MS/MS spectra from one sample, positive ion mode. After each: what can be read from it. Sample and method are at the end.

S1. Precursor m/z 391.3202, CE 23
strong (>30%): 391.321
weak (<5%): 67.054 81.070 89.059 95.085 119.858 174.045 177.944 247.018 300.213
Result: Ion formula probably C25H43O3+. A better scan would help confirm this. The spectrum may be mixed. tR 305 s.

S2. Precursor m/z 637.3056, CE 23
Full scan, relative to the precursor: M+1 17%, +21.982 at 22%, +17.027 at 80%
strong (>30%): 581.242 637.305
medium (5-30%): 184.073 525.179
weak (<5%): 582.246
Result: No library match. Formula candidates: C23H50N4O14P+ (score 0.48, explains 92%). Mass differences fit C4H8 to 581.242. tR 306 s.

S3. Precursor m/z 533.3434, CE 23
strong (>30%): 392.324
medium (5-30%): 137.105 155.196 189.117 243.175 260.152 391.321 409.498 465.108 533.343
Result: Ion formula probably C27H51NO7P+. The selected precursor is its M+1 isotope peak. The spectrum may be mixed. tR 306 s.

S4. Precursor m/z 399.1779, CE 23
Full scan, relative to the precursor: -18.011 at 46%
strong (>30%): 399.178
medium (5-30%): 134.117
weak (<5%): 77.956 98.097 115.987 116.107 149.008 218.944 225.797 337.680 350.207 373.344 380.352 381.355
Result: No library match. Formula: undetermined. tR 306 s.

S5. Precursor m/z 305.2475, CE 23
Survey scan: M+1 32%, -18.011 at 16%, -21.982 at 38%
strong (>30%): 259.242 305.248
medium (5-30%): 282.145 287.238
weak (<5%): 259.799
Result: Ion C20H33O2+, likely [M+H]+ of C20H32O2; structure open. Class: Prenol lipids. (p = 0.79). tR 307 s.
Chance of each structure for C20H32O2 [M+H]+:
- 8-Abietenic acid, CC(C)C1CCC2=C(CCC3C(C)(C(=O)O)CCCC23C)C1 27%
- CCC1(C)C=C2CCC3C(C)(C(=O)O)CCCC3(C)C2CC1 6%
- Dihydroisopimaric acid, CCC1(C)CCC2C(=CCC3C(C)(C(=O)O)CCCC23C)C1 6%
- none of these 61%
Assigned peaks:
- 259.242 C19H31+
- 287.238 C20H31O+
- 305.248 C20H33O2+ precursor

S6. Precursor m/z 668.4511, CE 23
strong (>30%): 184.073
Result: Ion formula probably C33H67NO10P+. Another ion of the same compound would help confirm this. (p = 0.79) The spectrum may be mixed. tR 307 s.
Assigned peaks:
- 184.073 C5H15NO4P+

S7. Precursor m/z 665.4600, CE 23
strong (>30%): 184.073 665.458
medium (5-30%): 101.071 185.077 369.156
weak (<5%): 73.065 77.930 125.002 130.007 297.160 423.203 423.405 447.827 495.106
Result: Tentatively the lipid PS O-28:1 (C34H66NO9P, [M+H]+). The selected precursor is its M+1 isotope peak. (p = 0.67). tR 307 s.

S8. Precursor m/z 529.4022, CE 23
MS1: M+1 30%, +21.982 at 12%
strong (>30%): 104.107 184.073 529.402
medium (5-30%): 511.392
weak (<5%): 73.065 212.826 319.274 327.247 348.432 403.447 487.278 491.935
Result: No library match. Formula candidates: C29H57N2O4S+ (score 0.23, explains 77%). Mass differences fit H2O to 511.392. tR 308 s.

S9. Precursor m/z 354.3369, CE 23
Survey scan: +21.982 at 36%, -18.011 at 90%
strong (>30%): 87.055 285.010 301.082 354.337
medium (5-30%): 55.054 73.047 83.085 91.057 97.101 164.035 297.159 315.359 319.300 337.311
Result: The ion is C22H44NO2+. A better scan would help confirm this. tR 308 s.

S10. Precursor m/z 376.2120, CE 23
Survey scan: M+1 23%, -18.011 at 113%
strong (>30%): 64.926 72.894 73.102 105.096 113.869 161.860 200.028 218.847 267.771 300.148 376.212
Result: Ion formula probably C21H30NO5+. A better scan would help confirm this. tR 308 s.

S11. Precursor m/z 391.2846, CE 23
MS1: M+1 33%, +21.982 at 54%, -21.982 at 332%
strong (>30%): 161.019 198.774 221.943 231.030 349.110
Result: Ion formula probably C24H39O4+. A better scan would help confirm this. tR 309 s.

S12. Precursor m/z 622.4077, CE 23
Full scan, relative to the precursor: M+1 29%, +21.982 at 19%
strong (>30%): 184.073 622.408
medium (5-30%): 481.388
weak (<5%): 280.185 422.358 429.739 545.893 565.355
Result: Ion formula probably C31H61NO9P+. (p = 0.82). tR 309 s.
Assigned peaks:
- 184.073 C5H15NO4P+
- 481.388 C29H53O5+
- 622.408 C31H61NO9P+ precursor

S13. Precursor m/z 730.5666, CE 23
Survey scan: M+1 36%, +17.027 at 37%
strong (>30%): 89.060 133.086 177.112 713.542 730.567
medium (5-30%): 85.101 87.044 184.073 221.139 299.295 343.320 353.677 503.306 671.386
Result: [M+NH4]+ of C37H76O12; a weak lead is CCCCCCCCCCCCCCCOCCOCCOCCOCCOCCOCCOCCOCCOCCOCCOCCO or something close to it. Class: Organooxygen compounds. (p = 0.51). tR 309 s.
Chance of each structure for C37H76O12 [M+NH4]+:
- CCCCCCCCCCCCCCCOCCOCCOCCOCCOCCOCCOCCOCCOCCOCCOCCO 41%
- none of these 59%
Assigned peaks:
- 85.101 C6H13+
- 87.044 C4H7O2+
- 89.060 C4H9O2+
- 133.086 C6H13O3+
- 177.112 C8H17O4+
- 184.073 C9H12O4+•
- 221.139 C10H21O5+
- 299.295 C19H39O2+
- 343.320 C21H43O3+
- 503.306 C22H47O12+
- 713.542 C37H77O12+
- 730.567 C37H80NO12+ precursor

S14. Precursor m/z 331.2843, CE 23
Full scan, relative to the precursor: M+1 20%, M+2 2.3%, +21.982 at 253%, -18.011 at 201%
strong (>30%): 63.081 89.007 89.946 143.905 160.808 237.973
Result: The ion is C19H39O4+. Another ion of the same compound would help confirm this. Much of the strong signal is not assigned to this ion. tR 310 s.

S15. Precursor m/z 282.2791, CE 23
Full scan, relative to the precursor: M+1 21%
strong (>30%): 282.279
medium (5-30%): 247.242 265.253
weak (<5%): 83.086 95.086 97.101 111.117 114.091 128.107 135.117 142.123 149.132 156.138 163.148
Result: Tentatively the lipid FA 18:1 amide (C18H35NO, [M+H]+). (p = 0.58). tR 311 s.
Assigned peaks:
- 83.086 C6H11+
- 95.086 C7H11+
- 97.101 C7H13+
- 111.117 C8H15+
- 114.091 C6H12NO+
- 128.107 C7H14NO+
- 135.117 C10H15+
- 142.123 C8H16NO+
- 149.132 C11H17+
- 156.138 C9H18NO+
- 247.242 C18H31+
- 265.253 C18H33O+
- 282.279 C18H36NO+ precursor

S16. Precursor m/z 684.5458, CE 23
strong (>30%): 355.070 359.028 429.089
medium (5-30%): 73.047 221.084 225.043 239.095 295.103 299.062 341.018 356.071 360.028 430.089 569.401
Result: Likely siloxane background ion. (p = 0.95) The spectrum may be mixed. tR 311 s.

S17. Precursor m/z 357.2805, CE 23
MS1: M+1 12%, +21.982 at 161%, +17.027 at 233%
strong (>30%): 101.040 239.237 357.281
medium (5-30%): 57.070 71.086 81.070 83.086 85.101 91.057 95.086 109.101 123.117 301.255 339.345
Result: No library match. Formula: undetermined. tR 311 s.

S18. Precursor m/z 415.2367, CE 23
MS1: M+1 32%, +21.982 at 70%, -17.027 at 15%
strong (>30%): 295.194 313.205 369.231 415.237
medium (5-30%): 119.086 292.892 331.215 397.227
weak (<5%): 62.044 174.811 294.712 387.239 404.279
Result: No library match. Formula candidates: C18H41O6P2+ (score 0.57, explains 74%). If right, neutral C18H40O6P2, [M+H]+. If C18H41O6P2+: fragment formulas: 397.227 C18H39O5P2+, 369.231 C17H39O4P2+, 331.215 C14H37O4P2+, 313.205 C14H35O3P2+, 119.086 C9H11+. Mass differences fit CH2O2 to 369.231. tR 312 s.

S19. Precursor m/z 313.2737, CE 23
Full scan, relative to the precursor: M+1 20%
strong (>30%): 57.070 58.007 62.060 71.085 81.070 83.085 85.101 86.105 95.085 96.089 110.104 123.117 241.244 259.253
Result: The ion is C19H37O3+. Much of the strong signal is not assigned to this ion. tR 312 s.

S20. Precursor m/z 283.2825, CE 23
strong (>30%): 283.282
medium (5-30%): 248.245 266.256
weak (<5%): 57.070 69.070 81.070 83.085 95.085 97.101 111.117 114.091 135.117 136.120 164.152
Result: The ion is C18H36NO+. The selected precursor is its M+1 isotope peak. tR 312 s.

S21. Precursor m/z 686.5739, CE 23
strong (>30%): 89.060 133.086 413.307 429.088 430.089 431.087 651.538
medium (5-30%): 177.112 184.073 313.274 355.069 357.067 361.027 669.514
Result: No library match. Formula: undetermined. The spectrum may be mixed. tR 313 s.

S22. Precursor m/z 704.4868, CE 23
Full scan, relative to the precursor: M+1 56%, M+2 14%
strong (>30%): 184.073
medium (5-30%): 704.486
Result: Ion formula probably C37H71NO9P+. A better scan would help confirm this. (p = 0.72). tR 313 s.
Assigned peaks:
- 184.073 C5H15NO4P+
- 704.486 C37H71NO9P+ precursor

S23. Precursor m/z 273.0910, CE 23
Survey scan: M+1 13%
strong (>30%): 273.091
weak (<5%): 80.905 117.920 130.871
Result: Ion formula probably C19H13O2+. A better scan would help confirm this. tR 313 s.

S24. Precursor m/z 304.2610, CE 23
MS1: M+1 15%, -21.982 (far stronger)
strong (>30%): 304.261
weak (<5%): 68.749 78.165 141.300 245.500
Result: The ion is C18H35NNaO+. Another ion of the same compound would help confirm this. tR 314 s.

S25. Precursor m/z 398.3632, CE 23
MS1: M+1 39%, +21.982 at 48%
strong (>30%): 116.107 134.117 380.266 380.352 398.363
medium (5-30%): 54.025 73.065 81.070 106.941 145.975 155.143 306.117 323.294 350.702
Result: Tentatively the lipid FA 18:1 amide of diisopropanolamine (C24H47NO3, [M+H]+). (p = 0.59). tR 315 s.
Assigned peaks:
- 73.065 C4H9O+
- 81.070 C6H9+
- 116.107 C6H14NO+
- 134.117 C6H16NO2+
- 155.143 C10H19O+
- 323.294 C21H39O2+
- 380.352 C24H46NO2+
- 398.363 C24H48NO3+ precursor

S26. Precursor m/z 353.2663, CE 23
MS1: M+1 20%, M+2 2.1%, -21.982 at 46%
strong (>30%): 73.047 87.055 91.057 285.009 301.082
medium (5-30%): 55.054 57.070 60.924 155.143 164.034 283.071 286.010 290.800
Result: Likely siloxane background ion. A better scan would help confirm this. (p = 0.93). tR 315 s.

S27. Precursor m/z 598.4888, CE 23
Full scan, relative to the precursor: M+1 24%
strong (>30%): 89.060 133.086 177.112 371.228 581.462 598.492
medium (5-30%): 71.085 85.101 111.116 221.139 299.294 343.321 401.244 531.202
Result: [M+NH4]+ of C31H64O9; a weak lead is CCCCCCCCCCCCCCCOCCOCCOCCOCCOCCOCCOCCOCCO or something close to it. Class: Organooxygen compounds. (p = 0.63). tR 315 s.
Chance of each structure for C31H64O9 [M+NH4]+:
- CCCCCCCCCCCCCCCOCCOCCOCCOCCOCCOCCOCCOCCO 63%
- none of these 37%
Assigned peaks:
- 71.085 C5H11+
- 85.101 C6H13+
- 111.116 C8H15+
- 299.294 C19H39O2+
- 371.228 C16H35O9+
- 581.462 C31H65O9+
- 598.492 C31H68NO9+ precursor

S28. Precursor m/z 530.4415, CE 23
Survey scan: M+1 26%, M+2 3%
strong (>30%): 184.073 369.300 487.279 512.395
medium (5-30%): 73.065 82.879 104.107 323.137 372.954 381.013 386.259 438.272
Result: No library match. Formula: undetermined. tR 316 s.

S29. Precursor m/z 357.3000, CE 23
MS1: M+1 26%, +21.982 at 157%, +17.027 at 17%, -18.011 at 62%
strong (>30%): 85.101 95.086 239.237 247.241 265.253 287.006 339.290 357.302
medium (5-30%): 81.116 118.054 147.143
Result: Ion C21H41O4+, likely [M+H]+ of C21H40O4; structure open. (p = 0.91). tR 317 s.
Assigned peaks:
- 85.101 C6H13+
- 95.086 C7H11+
- 239.237 C16H31O+
- 265.253 C18H33O+
- 339.290 C21H39O3+
- 357.302 C21H41O4+ precursor

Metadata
Organism or sample type: Homo sapiens
Acquired on: Thermo Orbitrap Exploris 240
Study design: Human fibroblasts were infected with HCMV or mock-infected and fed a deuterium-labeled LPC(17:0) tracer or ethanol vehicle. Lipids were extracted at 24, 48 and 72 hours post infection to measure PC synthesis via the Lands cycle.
Treatment: HCMV infection (TB40/E-GFP)
Material: cultured fibroblast cells
Time: 48 hours post infection
Strain: HFF-hTERT fibroblasts
This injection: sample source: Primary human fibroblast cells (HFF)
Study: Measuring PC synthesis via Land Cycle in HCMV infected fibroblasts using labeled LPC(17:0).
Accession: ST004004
